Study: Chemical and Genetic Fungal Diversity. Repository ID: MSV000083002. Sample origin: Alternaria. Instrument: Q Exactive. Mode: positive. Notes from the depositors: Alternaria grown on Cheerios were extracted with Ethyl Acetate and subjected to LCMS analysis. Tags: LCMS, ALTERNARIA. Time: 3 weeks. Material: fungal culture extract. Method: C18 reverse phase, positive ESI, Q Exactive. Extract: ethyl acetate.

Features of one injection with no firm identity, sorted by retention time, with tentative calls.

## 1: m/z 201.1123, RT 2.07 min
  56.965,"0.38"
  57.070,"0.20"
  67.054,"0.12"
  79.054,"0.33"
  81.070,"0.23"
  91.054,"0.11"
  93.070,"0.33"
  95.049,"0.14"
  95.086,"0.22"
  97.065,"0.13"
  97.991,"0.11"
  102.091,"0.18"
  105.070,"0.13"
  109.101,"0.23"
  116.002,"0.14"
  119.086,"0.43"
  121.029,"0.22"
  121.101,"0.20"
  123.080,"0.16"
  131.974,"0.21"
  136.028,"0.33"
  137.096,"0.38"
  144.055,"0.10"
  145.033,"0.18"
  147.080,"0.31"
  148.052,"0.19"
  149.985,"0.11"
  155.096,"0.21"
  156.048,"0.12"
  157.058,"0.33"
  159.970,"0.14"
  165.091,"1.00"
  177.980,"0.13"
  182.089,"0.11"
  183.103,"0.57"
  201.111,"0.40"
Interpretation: Ion C10H17O4+, likely [M+H]+ of C10H16O4; structure open.
Peak formulas, by exact mass: 201.111 C10H17O4+ (precursor); 165.091 C10H13O2+ (2 H2O lost); 147.080 C10H11O+ (3 H2O lost); 137.096 C9H13O+ (CH2O2 + H2O lost); 123.080 C8H11O+ (C2H6O3 lost); 121.101 C9H13+ (CH4O4 lost); 121.029 C7H5O2+ (C3H12O2 lost); 119.086 C9H11+ (CH6O4 lost); 109.101 C8H13+ (C2H4O4 lost); 105.070 C8H9+ (C2H8O4 lost); 97.065 C6H9O+; 95.086 C7H11+; 95.049 C6H7O+; 93.070 C7H9+; 91.054 C7H7+; 81.070 C6H9+; 79.054 C6H7+; 67.054 C5H7+; 57.070 C4H9+

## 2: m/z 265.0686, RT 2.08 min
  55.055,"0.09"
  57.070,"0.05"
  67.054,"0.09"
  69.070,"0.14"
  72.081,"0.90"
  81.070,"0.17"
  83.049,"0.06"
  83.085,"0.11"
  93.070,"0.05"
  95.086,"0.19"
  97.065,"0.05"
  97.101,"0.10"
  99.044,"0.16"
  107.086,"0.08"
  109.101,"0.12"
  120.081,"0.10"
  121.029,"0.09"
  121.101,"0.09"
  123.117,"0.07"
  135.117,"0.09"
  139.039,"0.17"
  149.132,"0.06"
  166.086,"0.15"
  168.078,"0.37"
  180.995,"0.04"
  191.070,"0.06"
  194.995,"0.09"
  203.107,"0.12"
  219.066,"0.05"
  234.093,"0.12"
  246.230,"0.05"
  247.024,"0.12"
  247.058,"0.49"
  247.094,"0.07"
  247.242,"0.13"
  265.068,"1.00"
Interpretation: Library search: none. Formula candidates: C9H17N2O3S2+, score 0.39. Mass differences fit H2O to 247.058. Small ions: 139.039 C7H7O3+, 109.101 C8H13+, 107.086 C8H11+, 99.044 C5H7O2+, 97.101 C7H13+, 97.065 C6H9O+, 95.086 C7H11+, 93.070 C7H9+, 83.085 C6H11+, 83.049 C5H7O+, 81.070 C6H9+, 72.081 C4H10N+, 69.070 C5H9+, 67.054 C5H7+, 57.070 C4H9+, 55.055 C4H7+.

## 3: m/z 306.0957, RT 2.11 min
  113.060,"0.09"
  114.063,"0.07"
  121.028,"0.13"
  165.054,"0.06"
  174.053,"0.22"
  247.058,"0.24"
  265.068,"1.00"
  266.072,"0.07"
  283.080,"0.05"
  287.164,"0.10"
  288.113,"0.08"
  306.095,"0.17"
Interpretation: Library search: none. No formula scored well. Mass differences fit C5H8O4 to 174.053. Small ions: 113.060 C6H9O2+.

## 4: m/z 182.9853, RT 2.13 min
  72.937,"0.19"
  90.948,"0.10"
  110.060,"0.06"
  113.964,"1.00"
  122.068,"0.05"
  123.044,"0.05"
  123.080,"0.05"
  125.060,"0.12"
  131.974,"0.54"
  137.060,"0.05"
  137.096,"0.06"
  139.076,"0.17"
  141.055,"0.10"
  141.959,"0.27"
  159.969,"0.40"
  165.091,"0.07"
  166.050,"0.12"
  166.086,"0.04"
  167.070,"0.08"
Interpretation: Reads as iron adduct ion (FeC5H7N2O2+). A better scan would help confirm this.

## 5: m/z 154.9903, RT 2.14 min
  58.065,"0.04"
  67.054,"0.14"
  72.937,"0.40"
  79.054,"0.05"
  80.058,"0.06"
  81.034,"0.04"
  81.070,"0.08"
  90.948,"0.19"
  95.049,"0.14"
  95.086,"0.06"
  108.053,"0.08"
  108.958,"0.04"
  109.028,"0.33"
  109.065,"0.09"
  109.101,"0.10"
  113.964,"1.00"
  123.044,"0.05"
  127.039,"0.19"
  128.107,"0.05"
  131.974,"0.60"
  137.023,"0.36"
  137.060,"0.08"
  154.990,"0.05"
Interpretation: Reads as iron adduct ion (FeC4H7N2O+).

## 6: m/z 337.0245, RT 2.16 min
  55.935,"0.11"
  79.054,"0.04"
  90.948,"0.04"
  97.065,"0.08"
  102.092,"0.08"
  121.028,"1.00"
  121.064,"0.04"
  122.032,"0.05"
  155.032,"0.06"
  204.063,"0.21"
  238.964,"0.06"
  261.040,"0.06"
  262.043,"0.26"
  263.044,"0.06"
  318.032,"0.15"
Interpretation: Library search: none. No formula scored well. Small ions: 102.092 C5H12NO+, 97.065 C6H9O+.

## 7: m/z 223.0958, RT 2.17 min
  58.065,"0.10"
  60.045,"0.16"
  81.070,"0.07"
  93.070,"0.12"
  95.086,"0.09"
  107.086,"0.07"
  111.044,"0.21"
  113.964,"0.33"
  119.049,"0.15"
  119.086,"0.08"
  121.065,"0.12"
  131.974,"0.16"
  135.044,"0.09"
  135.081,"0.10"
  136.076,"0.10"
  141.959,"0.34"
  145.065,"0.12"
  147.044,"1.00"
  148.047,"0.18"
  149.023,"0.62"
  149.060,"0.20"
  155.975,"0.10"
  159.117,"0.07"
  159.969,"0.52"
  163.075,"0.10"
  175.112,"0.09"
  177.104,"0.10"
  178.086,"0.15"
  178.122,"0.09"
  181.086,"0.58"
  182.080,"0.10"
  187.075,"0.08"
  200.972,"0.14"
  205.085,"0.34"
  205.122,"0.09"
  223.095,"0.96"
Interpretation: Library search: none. No formula scored well. Mass differences fit H2O to 205.085, C2H2O to 181.086. Small ions: 135.081 C9H11O+, 121.065 C8H9O+, 119.086 C9H11+, 111.044 C6H7O2+, 107.086 C8H11+, 95.086 C7H11+, 93.070 C7H9+, 81.070 C6H9+, 60.045 C2H6NO+, 58.065 C3H8N+.

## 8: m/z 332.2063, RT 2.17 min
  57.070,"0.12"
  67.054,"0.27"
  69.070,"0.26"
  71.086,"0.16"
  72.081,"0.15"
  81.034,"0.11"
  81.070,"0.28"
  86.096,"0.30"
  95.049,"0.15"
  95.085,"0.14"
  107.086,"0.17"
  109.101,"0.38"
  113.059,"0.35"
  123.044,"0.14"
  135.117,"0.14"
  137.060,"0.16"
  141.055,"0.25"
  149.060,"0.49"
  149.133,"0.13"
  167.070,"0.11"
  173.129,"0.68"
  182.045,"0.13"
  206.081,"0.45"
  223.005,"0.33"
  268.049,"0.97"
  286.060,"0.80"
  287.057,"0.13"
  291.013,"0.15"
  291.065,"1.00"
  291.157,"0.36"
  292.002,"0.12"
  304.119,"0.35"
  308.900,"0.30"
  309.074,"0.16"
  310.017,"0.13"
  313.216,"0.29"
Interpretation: Best ion formula, uncertain: C16H30NO6+. A better scan would help confirm this.

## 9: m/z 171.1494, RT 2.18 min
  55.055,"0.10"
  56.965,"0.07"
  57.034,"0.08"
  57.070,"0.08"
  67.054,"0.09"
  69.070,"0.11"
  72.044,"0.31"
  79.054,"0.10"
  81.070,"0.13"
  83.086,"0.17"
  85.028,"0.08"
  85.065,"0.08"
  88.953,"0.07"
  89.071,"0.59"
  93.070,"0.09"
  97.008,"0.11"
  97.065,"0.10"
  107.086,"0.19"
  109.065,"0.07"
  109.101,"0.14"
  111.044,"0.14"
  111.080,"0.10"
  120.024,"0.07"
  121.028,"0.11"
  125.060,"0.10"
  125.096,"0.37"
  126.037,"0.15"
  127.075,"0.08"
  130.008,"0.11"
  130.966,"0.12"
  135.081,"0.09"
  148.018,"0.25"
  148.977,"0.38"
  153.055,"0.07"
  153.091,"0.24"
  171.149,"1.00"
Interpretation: Best ion formula, uncertain: C9H19N2O+.
Peak formulas, by exact mass: 171.149 C9H19N2O+ (precursor); 125.096 C8H13O+ (CH6N2 lost); 111.080 C7H11O+ (C2H8N2 lost); 109.101 C8H13+ (CH6N2O lost); 107.086 C8H11+ (CH8N2O lost); 97.065 C6H9O+ (C3H10N2 lost); 93.070 C7H9+ (C2H10N2O lost); 89.071 C3H9N2O+ (C6H10 lost); 85.065 C5H9O+ (C4H10N2 lost); 83.086 C6H11+ (C3H8N2O lost); 81.070 C6H9+ (C3H10N2O lost); 79.054 C6H7+ (C3H12N2O lost); 72.044 C3H6NO+ (C6H13N lost); 69.070 C5H9+; 67.054 C5H7+; 57.070 C4H9+; 57.034 C3H5O+; 55.055 C4H7+

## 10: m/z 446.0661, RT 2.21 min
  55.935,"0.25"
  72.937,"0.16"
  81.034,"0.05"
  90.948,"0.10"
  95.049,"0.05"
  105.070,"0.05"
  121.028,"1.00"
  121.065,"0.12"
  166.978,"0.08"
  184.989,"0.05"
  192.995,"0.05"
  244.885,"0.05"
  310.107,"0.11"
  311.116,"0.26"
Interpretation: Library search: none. No formula scored well. Small ions: 121.065 C8H9O+, 81.034 C5H5O+.

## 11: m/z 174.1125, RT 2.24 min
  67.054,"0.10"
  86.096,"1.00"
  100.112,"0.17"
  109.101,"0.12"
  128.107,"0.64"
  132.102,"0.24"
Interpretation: Tentatively N-acetyl-l-leucine, CC(=O)NC(CC(C)C)C(=O)O or a related isomer (C8H15NO3, [M+H]+). Class: Carboxylic acids and derivatives.
Peak formulas, by exact mass: 132.102 C6H14NO2+ (C2H2O lost); 128.107 C7H14NO+ (CH2O2 lost); 100.112 C6H14N+ (C2H2O3 lost); 86.096 C5H12N+ (C3H4O3 lost); 67.054 C5H7+
Possible structures for C8H15NO3 [M+H]+ (probability): 0.63 N-acetyl-l-leucine, CC(=O)NC(CC(C)C)C(=O)O; 0.06 N-Acetyl-allo-isoleucine, CCC(C)C(NC(C)=O)C(=O)O; 0.06 N-acetyl-d-norleucine, CCCCC(NC(C)=O)C(=O)O; 0.25 other

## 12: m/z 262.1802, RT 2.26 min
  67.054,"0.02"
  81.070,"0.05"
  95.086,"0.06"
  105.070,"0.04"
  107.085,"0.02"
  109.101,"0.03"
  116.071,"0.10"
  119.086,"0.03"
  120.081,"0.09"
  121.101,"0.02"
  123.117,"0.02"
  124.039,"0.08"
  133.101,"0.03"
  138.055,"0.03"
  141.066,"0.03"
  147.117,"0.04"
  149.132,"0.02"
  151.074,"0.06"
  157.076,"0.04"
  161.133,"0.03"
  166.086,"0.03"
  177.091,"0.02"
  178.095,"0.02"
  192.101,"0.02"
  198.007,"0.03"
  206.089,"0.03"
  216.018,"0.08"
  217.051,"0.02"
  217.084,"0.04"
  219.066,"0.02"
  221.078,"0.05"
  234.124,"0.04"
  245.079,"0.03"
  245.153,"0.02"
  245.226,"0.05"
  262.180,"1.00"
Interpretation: Best ion formula, uncertain: C16H24NO2+.
Peak formulas, by exact mass: 262.180 C16H24NO2+ (precursor); 245.153 C16H21O2+ (NH3 lost); 192.101 C11H14NO2+ (C5H10 lost); 177.091 C11H13O2+ (C5H11N lost); 166.086 C9H12NO2+ (C7H12 lost); 161.133 C12H17+; 149.132 C11H17+; 147.117 C11H15+; 138.055 C7H8NO2+; 133.101 C10H13+; 124.039 C6H6NO2+; 123.117 C9H15+; 121.101 C9H13+; 120.081 C8H10N+; 119.086 C9H11+; 116.071 C5H10NO2+; 109.101 C8H13+; 107.085 C8H11+; 105.070 C8H9+; 95.086 C7H11+; 81.070 C6H9+; 67.054 C5H7+

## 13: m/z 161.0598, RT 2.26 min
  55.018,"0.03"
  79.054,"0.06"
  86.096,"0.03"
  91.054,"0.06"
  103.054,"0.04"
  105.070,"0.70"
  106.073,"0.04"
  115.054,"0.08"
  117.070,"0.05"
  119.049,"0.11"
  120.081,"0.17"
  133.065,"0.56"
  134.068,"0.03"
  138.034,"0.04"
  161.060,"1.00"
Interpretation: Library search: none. Formula candidates: C10H9O2+, score 0.95. If C10H9O2+: main product ions: 133.065 C9H9O+, 119.049 C8H7O+, 117.070 C9H9+, 115.054 C9H7+, 105.070 C8H9+, 103.054 C8H7+, 91.054 C7H7+, 79.054 C6H7+, 55.018 C3H3O+. Mass differences fit CO to 133.065, C2H2O to 119.049, CH2O2 to 115.054.

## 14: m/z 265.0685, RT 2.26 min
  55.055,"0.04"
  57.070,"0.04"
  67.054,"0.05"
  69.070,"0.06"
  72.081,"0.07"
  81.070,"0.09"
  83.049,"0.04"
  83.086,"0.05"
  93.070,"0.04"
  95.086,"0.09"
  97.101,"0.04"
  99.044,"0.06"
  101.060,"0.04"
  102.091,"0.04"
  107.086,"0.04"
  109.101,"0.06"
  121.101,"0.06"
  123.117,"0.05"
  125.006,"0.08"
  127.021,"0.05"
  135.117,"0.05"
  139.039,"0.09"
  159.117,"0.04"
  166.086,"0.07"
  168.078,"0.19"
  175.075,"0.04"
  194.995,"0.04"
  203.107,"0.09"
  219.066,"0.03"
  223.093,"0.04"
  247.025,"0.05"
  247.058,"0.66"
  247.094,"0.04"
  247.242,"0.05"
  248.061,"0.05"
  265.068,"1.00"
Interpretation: Ion C11H14NaO6+, likely [M+Na]+ of C11H14O6; structure open. A better scan would help confirm this.
Peak formulas, by exact mass: 265.068 C11H14NaO6+ (precursor); 247.058 C11H12NaO5+ (H2O lost); 168.078 C9H12O3+•; 139.039 C7H7O3+; 109.101 C8H13+; 107.086 C8H11+; 101.060 C5H9O2+; 99.044 C5H7O2+; 97.101 C7H13+; 95.086 C7H11+; 93.070 C7H9+; 83.086 C6H11+; 83.049 C5H7O+; 81.070 C6H9+; 69.070 C5H9+; 67.054 C5H7+; 57.070 C4H9+; 55.055 C4H7+

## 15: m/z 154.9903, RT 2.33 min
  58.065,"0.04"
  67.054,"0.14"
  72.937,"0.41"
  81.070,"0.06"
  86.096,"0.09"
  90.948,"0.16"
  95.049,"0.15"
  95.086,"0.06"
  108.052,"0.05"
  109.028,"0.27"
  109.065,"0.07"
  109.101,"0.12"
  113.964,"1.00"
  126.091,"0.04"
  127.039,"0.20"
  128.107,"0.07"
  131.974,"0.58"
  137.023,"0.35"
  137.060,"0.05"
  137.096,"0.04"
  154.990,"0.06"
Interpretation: Reads as iron adduct ion (FeC4H7N2O+).

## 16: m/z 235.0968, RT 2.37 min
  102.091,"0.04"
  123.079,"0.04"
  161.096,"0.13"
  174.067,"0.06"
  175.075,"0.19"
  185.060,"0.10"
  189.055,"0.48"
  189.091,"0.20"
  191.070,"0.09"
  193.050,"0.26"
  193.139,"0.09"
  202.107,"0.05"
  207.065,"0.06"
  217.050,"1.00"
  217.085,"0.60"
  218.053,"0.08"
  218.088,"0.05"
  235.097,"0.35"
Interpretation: Ion C13H15O4+, likely [M+H]+ of C13H14O4; structure open.
